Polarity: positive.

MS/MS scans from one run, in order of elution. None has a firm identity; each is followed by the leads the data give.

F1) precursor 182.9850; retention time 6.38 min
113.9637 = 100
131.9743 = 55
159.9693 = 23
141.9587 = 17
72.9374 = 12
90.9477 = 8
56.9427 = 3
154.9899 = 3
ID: Reads as inorganic or metal-containing ion. Estimated probability 0.80.

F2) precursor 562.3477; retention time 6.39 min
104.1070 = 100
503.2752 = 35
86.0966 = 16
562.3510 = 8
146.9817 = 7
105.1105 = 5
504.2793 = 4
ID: A weak lead: LPC 18:0;O, C26H54NO8P, [M+Na]+. Estimated probability 0.89.
Peaks: 86.0966: C5H12N+; 104.1070: C5H14NO+; 146.9817: C2H5NaO4P+; 503.2752: C23H45NaO8P+; 562.3510: C26H54NNaO8P+ (precursor)

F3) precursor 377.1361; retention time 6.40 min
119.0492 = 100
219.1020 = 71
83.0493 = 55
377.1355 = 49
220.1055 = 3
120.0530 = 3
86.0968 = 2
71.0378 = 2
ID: Ion formula probably C21H22NaO5+. Likely class: Benzene and substituted derivatives. Estimated probability 0.59.
Peaks: 83.0493: C5H7O+; 119.0492: C8H7O+; 219.1020: C13H15O3+; 377.1355: C21H22NaO5+ (precursor)

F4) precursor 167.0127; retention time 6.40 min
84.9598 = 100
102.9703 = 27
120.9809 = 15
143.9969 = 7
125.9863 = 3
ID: Reads as inorganic or metal-containing ion. Estimated probability 0.80.

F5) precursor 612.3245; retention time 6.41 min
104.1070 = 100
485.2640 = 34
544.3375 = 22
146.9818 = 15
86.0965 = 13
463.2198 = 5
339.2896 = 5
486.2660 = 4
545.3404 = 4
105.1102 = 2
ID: Fragments with one fitting formula: 104.1070 C5H14NO+, 86.0965 C5H12N+.

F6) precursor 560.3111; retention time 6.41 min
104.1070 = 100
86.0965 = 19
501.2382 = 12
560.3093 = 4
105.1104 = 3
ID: Probably LPC 18:1, C26H52NO7P, as [M+K]+. Estimated probability 0.89.
Peaks: 86.0965: C5H12N+; 104.1070: C5H14NO+; 501.2382: C23H43KO7P+; 560.3093: C26H52KNO7P+ (precursor)

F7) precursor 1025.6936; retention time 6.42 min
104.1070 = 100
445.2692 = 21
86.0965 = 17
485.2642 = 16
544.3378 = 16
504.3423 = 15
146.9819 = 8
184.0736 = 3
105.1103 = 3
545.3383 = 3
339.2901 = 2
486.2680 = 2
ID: Ion formula probably C52H103N2O13P2+. Another ion of the same compound would help confirm this. Estimated probability 0.83.
Peaks: 86.0965: C5H12N+; 104.1070: C5H14NO+

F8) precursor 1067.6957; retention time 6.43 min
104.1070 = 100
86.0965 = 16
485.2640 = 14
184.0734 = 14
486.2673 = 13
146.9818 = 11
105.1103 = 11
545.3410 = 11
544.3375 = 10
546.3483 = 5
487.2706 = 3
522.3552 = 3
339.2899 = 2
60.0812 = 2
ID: Ion formula probably C52H104N2NaO14P2+. What was isolated is the M+2 isotope of that ion. Estimated probability 0.84.

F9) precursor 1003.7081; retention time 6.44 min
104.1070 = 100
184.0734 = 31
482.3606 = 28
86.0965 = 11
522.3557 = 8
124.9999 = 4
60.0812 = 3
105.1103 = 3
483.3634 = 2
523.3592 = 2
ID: Fragments with one fitting formula: 104.1070 C5H14NO+, 86.0965 C5H12N+.

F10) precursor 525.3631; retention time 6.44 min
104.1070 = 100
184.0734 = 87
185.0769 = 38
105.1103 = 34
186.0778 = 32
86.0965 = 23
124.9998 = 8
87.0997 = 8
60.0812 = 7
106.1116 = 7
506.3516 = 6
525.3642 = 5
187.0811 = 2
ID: Fragments with one fitting formula: 104.1070 C5H14NO+, 86.0965 C5H12N+, 60.0812 C3H10N+.

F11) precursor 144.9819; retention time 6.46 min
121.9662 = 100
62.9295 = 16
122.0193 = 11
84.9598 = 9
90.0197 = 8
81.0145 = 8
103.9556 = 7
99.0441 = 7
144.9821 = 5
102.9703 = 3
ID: Reads as inorganic or metal-containing ion. Estimated probability 0.80.

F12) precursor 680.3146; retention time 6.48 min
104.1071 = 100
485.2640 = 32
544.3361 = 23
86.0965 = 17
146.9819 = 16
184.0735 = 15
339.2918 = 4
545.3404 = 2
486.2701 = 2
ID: Fragments with one fitting formula: 104.1071 C5H14NO+, 86.0965 C5H12N+.

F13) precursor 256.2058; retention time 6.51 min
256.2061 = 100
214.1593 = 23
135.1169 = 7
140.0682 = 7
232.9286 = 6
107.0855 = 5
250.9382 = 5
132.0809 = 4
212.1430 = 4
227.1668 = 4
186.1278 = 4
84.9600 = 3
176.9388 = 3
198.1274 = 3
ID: Ion formula probably C18H26N+. Estimated probability 0.69.
Peaks: 107.0855: C8H11+; 132.0809: C9H10N+; 135.1169: C10H15+; 186.1278: C13H16N+; 198.1274: C14H16N+; 212.1430: C15H18N+; 214.1593: C15H20N+; 227.1668: C16H21N+•; 256.2061: C18H26N+ (precursor)
Candidates for C18H25N [M+H]+, with the chance of each: 3,5-diethyl-1-phenyl-2-propyl-2H-pyridine, CCCC1C(CC)=CC(CC)=CN1c1ccccc1 47%; not listed 53%

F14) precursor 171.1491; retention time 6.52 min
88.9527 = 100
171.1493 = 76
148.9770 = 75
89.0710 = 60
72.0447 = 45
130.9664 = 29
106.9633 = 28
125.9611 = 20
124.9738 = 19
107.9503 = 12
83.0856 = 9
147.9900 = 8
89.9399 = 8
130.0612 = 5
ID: C9H19N2O+; most likely C9H18N2O as [M+H]+. No structure assigned. Much of the strong signal is not assigned to this ion.

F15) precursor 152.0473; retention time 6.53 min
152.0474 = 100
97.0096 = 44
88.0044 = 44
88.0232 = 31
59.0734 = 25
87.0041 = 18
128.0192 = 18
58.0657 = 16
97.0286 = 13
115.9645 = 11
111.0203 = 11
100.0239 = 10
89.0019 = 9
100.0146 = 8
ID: Fragments with one fitting formula: 97.0286 C5H5O2+, 58.0657 C3H8N+.

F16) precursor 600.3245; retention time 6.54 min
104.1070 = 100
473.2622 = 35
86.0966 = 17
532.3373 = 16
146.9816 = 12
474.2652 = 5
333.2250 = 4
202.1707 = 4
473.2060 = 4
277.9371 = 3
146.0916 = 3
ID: Fragments with one fitting formula: 104.1070 C5H14NO+, 86.0966 C5H12N+.

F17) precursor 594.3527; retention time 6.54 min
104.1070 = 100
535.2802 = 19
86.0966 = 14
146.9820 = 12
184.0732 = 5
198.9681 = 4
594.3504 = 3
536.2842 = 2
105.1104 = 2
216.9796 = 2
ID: A weak lead: LPC 22:4, C30H54NO7P, [M+Na]+. Estimated probability 0.62.
Peaks: 86.0966: C5H12N+; 104.1070: C5H14NO+; 146.9820: C2H5NaO4P+; 535.2802: C27H45NaO7P+; 594.3504: C30H54NNaO7P+ (precursor)

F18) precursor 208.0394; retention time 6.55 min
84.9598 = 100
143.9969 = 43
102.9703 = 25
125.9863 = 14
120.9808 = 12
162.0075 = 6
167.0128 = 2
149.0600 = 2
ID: Likely calcium adduct ion: CaC7H10N3O2+. Estimated probability 0.80.

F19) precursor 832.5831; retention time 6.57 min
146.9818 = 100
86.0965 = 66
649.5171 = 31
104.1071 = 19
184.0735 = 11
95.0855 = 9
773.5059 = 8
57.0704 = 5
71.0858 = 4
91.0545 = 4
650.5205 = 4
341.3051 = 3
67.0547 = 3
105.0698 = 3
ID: C46H84NNaO8P+; most likely C46H84NO8P as [M+Na]+. No structure assigned. Likely class: Glycerophospholipids. Estimated probability 0.84.
Peaks: 57.0704: C4H9+; 71.0858: C5H11+; 86.0965: C5H12N+; 95.0855: C7H11+; 104.1071: C5H14NO+; 146.9818: C2H5NaO4P+; 773.5059: C43H75NaO8P+

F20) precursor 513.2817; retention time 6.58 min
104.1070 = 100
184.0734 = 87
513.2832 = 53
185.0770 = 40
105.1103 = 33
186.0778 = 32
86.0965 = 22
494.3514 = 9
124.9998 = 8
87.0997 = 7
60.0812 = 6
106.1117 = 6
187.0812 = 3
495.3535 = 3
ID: Fragments with one fitting formula: 104.1070 C5H14NO+, 86.0965 C5H12N+, 60.0812 C3H10N+.

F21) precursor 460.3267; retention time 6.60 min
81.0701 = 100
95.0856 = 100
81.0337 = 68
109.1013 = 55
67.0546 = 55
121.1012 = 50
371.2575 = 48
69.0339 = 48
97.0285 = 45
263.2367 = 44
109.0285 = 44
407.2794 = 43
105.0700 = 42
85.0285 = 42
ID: A weak lead: FA 18:2 ester of glucose, C24H42O7, [M+NH4]+. Estimated probability 0.51.
Peaks: 67.0546: C5H7+; 69.0339: C4H5O+; 81.0337: C5H5O+; 81.0701: C6H9+; 85.0285: C4H5O2+; 95.0856: C7H11+; 97.0285: C5H5O2+; 105.0700: C8H9+; 109.0285: C6H5O2+; 109.1013: C8H13+; 121.1012: C9H13+; 263.2367: C18H31O+; 371.2575: C24H35O3+; 407.2794: C24H39O5+

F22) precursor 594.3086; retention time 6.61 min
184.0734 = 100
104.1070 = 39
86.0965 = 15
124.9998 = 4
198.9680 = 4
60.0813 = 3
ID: Fragments with one fitting formula: 104.1070 C5H14NO+, 86.0965 C5H12N+.

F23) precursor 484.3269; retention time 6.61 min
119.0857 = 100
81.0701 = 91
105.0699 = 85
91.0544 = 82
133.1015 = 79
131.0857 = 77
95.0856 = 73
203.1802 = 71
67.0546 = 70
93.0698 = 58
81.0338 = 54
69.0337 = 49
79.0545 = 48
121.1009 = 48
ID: Ion formula probably C26H46NO7+. Estimated probability 0.87.
Peaks: 67.0546: C5H7+; 69.0337: C4H5O+; 79.0545: C6H7+; 81.0338: C5H5O+; 81.0701: C6H9+; 91.0544: C7H7+; 93.0698: C7H9+; 95.0856: C7H11+; 105.0699: C8H9+; 119.0857: C9H11+; 121.1009: C9H13+; 131.0857: C10H11+; 133.1015: C10H13+; 203.1802: C15H23+

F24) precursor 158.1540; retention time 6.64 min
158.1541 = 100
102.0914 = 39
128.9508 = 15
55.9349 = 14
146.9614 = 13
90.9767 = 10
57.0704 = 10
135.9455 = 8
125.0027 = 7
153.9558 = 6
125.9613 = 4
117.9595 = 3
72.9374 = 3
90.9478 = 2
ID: C9H20NO+; most likely C9H19NO as [M+H]+. No structure assigned.

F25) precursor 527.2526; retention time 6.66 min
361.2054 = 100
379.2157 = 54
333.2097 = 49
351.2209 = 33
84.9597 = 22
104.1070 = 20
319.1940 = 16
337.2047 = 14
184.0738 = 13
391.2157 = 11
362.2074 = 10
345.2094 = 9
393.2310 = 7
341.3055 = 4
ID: Losses from the precursor: C6H8O6 to 351.2209. Fragments with one fitting formula: 104.1070 C5H14NO+.

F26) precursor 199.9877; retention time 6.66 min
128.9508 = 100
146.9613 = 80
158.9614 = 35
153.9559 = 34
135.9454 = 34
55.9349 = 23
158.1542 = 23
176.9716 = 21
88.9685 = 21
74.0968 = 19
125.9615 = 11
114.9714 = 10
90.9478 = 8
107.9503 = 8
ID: Reads as inorganic or metal-containing ion. Estimated probability 0.80.

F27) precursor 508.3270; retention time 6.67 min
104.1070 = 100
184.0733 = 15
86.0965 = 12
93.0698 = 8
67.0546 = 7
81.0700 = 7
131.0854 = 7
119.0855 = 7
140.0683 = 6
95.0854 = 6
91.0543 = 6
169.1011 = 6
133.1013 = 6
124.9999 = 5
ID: Ion formula probably C28H46NO7+. This scan alone may not settle the call. Estimated probability 0.86.
Peaks: 67.0546: C5H7+; 81.0700: C6H9+; 86.0965: C5H12N+; 91.0543: C7H7+; 93.0698: C7H9+; 95.0854: C7H11+; 104.1070: C5H14NO+; 119.0855: C9H11+; 131.0854: C10H11+; 133.1013: C10H13+; 169.1011: C13H13+; 184.0733: C9H12O4+•

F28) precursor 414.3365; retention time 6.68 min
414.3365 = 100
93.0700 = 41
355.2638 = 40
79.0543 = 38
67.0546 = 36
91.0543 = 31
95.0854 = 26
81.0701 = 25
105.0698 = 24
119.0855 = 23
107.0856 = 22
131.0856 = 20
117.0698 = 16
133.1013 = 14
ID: Probably FA 22:6 ester of choline, C27H44NO2, as [M]+. Estimated probability 0.75.
Peaks: 67.0546: C5H7+; 79.0543: C6H7+; 81.0701: C6H9+; 91.0543: C7H7+; 93.0700: C7H9+; 95.0854: C7H11+; 105.0698: C8H9+; 107.0856: C8H11+; 117.0698: C9H9+; 119.0855: C9H11+; 131.0856: C10H11+; 133.1013: C10H13+; 355.2638: C24H35O2+; 414.3365: C27H44NO2+ (precursor)

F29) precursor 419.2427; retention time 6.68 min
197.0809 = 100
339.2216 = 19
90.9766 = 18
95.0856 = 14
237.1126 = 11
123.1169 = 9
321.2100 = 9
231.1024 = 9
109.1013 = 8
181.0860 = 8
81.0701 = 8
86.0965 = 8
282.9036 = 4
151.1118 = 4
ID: Ion formula probably C24H35O6+. Estimated probability 0.67.
Peaks: 81.0701: C6H9+; 95.0856: C7H11+; 109.1013: C8H13+; 123.1169: C9H15+; 151.1118: C10H15O+; 181.0860: C10H13O3+; 197.0809: C10H13O4+; 231.1024: C14H15O3+; 237.1126: C13H17O4+
